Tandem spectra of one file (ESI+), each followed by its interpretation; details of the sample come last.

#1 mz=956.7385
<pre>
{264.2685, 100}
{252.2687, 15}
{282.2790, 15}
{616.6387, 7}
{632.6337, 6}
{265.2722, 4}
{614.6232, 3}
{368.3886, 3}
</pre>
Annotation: A weak lead: Hex2Cer 42:1;O2, C54H103NO13, [M+H-H2O]+. Retention time: 61.0 min.
Peak formulas, by exact mass: 632.6337 = C42H82NO2+ | 616.6387 = C42H82NO+ | 282.2790 = C18H36NO+ | 264.2685 = C18H34N+ | 252.2687 = C17H34N+

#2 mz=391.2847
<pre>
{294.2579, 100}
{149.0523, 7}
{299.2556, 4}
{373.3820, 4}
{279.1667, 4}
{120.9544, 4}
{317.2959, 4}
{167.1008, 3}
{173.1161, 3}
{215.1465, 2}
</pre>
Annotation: Tentative composition C24H39O4+. This scan alone may not settle the call. Retention time: 61.4 min.

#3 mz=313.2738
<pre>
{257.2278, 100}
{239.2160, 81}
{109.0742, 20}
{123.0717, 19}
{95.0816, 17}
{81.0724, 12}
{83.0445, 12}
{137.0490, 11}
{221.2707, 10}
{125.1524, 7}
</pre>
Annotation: Tentative composition C19H37O3+. Retention time: 61.8 min.

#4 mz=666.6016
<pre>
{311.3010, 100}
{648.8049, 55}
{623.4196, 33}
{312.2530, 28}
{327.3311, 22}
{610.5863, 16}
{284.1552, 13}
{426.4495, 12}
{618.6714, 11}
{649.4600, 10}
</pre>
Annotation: Tentative composition C41H80NO5+. Some main peaks are unassigned, so the spectrum may be mixed. Retention time: 62.7 min.

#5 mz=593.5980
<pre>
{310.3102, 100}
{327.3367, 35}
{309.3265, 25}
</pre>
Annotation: Tentatively CCCCCCCCCCCCCCCCCC(=O)NCCNC(=O)CCCCCCCCCCCCCCCCC or a related isomer (C38H76N2O2, [M+H]+). Likely class: Fatty Acyls. Retention time: 61.5 min.
Candidates for C38H76N2O2 [M+H]+, with the chance of each: CCCCCCCCCCCCCCCCCC(=O)NCCNC(=O)CCCCCCCCCCCCCCCCC 0.48 | something else 0.52
Peak formulas, by exact mass: 327.3367 = C20H43N2O+ | 310.3102 = C20H40NO+ | 309.3265 = C20H41N2+

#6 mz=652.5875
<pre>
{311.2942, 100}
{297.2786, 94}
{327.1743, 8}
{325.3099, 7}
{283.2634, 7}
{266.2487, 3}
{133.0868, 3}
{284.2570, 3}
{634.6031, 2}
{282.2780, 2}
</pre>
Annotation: Tentative formulas, best first: C40H78NO5+ (score 0.87, explains 84%). Top candidate: [M+NH4]+ of C40H74O5. If C40H78NO5+: fragments: 325.3099 C21H41O2+, 311.2942 C20H39O2+, 297.2786 C19H37O2+, 283.2634 C18H35O2+. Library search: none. Retention time: 61.5 min.

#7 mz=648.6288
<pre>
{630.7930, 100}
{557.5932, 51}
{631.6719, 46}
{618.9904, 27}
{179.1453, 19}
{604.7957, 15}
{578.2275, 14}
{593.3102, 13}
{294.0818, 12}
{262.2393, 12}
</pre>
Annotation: Tentative composition C42H82NO3+. This scan alone may not settle the call. Some main peaks are unassigned, so the spectrum may be mixed. Retention time: 62.6 min.

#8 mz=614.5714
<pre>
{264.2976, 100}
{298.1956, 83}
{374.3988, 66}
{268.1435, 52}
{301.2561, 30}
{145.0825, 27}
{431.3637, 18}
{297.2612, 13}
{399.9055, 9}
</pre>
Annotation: Tentative composition C37H76NO5+. This scan alone may not settle the call. Retention time: 62.1 min.

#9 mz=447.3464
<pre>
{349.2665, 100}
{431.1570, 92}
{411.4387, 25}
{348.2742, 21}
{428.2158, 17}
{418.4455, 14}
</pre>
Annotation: Ion C28H47O4+, likely [M+H]+ of C28H46O4; structure open. Retention time: 60.8 min.

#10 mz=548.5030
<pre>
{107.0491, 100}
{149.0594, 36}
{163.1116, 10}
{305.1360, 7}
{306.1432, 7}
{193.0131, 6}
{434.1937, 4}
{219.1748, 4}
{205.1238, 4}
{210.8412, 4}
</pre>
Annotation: Likely Irganox 1076, CCCCCCCCCCCCCCCCCCOC(=O)CCc1cc(C(C)(C)C)c(O)c(C(C)(C)C)c1 or a close isomer (C35H62O3, [M+NH4]+). Likely class: Fatty Acyls. This scan alone may not settle the call. Retention time: 60.6 min.
Candidates for C35H62O3 [M+NH4]+, with the chance of each: Irganox 1076, CCCCCCCCCCCCCCCCCCOC(=O)CCc1cc(C(C)(C)C)c(O)c(C(C)(C)C)c1 0.78 | something else 0.22
Peak formulas, by exact mass: 219.1748 = C15H23O+ | 163.1116 = C11H15O+ | 149.0594 = C9H9O2+ | 107.0491 = C7H7O+

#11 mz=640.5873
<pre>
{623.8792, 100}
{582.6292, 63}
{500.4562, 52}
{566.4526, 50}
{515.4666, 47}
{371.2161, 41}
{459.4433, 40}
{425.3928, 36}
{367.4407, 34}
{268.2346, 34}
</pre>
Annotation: Tentative composition C39H78NO5+. Retention time: 62.2 min.

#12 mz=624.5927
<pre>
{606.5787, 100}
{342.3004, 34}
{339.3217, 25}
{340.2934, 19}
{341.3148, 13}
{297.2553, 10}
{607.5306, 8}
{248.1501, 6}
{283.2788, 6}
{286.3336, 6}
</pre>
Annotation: Ion C39H78NO4+, likely [M+H]+ of C39H77NO4; structure open. Retention time: 62.6 min.
Peak formulas, by exact mass: 606.5787 = C39H76NO3+ (H2O lost) | 342.3004 = C20H40NO3+

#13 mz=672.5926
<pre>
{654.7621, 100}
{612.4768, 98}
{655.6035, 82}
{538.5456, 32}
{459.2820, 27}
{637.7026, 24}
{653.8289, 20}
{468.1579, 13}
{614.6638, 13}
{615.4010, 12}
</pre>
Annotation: Tentative composition C43H78NO4+. This scan alone may not settle the call. Retention time: 62.3 min.

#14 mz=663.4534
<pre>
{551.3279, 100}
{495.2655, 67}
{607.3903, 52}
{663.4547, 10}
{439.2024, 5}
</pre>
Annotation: [M+H]+ of C42H63O4P, probably Tris(2,4-di-tert-butylphenyl)phosphate, CC(C)(C)c1ccc(OP(=O)(Oc2ccc(C(C)(C)C)cc2C(C)(C)C)Oc2ccc(C(C)(C)C)cc2C(C)(C)C)c(C(C)(C)C)c1. Likely class: Organic phosphoric acids and derivatives. Retention time: 61.5 min.
Candidates for C42H63O4P [M+H]+, with the chance of each: Tris(2,4-di-tert-butylphenyl)phosphate, CC(C)(C)c1ccc(OP(=O)(Oc2ccc(C(C)(C)C)cc2C(C)(C)C)Oc2ccc(C(C)(C)C)cc2C(C)(C)C)c(C(C)(C)C)c1 0.80 | tris(3,5-ditert-butylphenyl) phosphate, CC(C)(C)c1cc(OP(=O)(Oc2cc(C(C)(C)C)cc(C(C)(C)C)c2)Oc2cc(C(C)(C)C)cc(C(C)(C)C)c2)cc(C(C)(C)C)c1 0.04 | something else 0.16
Peak formulas, by exact mass: 663.4547 = C42H64O4P+ (precursor) | 607.3903 = C38H56O4P+ (C4H8 lost) | 551.3279 = C34H48O4P+ | 495.2655 = C30H40O4P+ | 439.2024 = C26H32O4P+

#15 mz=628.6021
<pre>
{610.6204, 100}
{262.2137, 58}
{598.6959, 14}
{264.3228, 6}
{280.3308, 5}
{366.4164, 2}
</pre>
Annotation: Ion formula C42H78NO2+; adduct and structure open. This scan alone may not settle the call. Some main peaks are unassigned, so the spectrum may be mixed. Retention time: 60.8 min.

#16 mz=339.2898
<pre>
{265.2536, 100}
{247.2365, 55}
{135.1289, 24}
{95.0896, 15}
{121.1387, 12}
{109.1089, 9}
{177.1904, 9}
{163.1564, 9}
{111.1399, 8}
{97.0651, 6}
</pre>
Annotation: Ion C21H39O3+, likely [M+H]+ of C21H38O3; structure open. Retention time: 62.1 min.

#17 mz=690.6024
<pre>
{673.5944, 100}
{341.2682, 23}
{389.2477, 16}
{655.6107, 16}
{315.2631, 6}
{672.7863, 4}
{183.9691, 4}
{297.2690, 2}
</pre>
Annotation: Ion formula C43H80NO5+; adduct and structure open. This scan alone may not settle the call. Retention time: 62.1 min.

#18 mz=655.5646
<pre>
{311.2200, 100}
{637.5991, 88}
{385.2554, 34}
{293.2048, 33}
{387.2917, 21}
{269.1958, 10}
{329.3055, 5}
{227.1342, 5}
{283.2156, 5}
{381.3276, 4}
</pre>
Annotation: Ion formula C43H75O4+; adduct and structure open. This scan alone may not settle the call. Some main peaks are unassigned, so the spectrum may be mixed. Retention time: 62.2 min.

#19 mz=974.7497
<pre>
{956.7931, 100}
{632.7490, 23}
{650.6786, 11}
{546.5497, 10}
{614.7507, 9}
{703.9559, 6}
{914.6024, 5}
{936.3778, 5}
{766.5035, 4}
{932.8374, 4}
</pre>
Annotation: Tentative composition C54H104NO13+. This scan alone may not settle the call. Some main peaks are unassigned, so the spectrum may be mixed. Retention time: 60.9 min.

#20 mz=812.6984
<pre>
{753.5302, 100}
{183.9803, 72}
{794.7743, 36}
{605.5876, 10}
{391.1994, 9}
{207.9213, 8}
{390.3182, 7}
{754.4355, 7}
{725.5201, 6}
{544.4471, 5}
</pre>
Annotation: Tentative composition C48H94NO8+. Some main peaks are unassigned, so the spectrum may be mixed. Retention time: 62.6 min.

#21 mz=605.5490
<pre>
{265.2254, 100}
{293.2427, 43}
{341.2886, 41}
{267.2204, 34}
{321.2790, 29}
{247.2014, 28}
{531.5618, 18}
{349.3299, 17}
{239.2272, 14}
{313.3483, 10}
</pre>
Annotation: Ion formula C39H73O4+; adduct and structure open. This scan alone may not settle the call. Retention time: 62.4 min.

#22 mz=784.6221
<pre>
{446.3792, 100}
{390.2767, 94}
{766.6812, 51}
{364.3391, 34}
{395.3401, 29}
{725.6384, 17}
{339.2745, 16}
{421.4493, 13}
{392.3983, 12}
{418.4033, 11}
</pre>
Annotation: Tentative composition C45H87NO7P+. Retention time: 62.3 min.

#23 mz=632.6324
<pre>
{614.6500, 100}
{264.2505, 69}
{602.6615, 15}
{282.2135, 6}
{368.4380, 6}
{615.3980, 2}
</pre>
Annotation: Ion formula C42H82NO2+; adduct and structure open. This scan alone may not settle the call. Some main peaks are unassigned, so the spectrum may be mixed. Retention time: 62.3 min.

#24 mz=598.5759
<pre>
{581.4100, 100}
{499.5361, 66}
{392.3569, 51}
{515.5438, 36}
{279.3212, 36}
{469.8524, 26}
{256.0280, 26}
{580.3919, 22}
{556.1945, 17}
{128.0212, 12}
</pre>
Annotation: Tentative composition C37H76NO4+. This scan alone may not settle the call. Retention time: 62.3 min.

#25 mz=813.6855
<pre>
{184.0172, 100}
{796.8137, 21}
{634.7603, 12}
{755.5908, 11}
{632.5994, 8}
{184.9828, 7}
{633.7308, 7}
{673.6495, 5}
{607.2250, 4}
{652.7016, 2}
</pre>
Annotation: Tentative composition C47H94N2O6P+. This scan alone may not settle the call. Retention time: 61.8 min.

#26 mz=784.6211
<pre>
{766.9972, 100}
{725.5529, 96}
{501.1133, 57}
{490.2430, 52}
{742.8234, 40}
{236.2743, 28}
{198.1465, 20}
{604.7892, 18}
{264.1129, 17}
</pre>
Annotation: Tentative composition C45H87NO7P+. Retention time: 61.3 min.

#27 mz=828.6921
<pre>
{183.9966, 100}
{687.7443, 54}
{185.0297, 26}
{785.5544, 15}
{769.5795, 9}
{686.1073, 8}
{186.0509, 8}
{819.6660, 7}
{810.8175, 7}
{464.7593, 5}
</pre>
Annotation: Tentative composition C48H94NO9+. This ion alone may not settle the call. Some main peaks are unassigned, so the spectrum may be mixed. Retention time: 61.4 min.

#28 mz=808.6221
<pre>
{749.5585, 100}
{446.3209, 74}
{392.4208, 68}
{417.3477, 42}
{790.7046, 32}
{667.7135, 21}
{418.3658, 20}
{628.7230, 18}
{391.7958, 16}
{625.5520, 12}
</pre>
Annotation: Tentative composition C47H87NO7P+. This scan alone may not settle the call. Some main peaks are unassigned, so the spectrum may be mixed. Retention time: 61.2 min.

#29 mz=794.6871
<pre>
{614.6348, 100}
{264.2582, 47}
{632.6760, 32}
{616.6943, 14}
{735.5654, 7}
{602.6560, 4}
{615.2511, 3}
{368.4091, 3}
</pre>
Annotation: Ion C48H92NO7+, likely [M+H-H2O]+ of C48H93NO8; structure open. This scan alone may not settle the call. Retention time: 62.3 min.

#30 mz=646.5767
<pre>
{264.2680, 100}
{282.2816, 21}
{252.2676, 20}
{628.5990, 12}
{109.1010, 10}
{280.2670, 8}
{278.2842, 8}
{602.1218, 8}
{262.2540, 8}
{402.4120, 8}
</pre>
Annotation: Tentative formulas, best first: C41H76NO4+ (score 0.54, explains 47%). If C41H76NO4+: assigned ions: 278.2842 C19H36N+, 264.2680 C18H34N+, 262.2540 C18H32N+, 252.2676 C17H34N+, 109.1010 C8H13+. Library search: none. Retention time: 61.7 min.

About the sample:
Organism or sample type: Homo sapiens
Mass spectrometer: LTQ Orbitrap Velos
Material: cultured lung cells, lipid extract
Method: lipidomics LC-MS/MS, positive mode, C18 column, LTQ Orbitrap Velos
Time: 12 h
Strain: Calu-3
Extract: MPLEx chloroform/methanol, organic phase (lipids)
Treatment: pandemic H1N1 influenza virus (Cal04)
Data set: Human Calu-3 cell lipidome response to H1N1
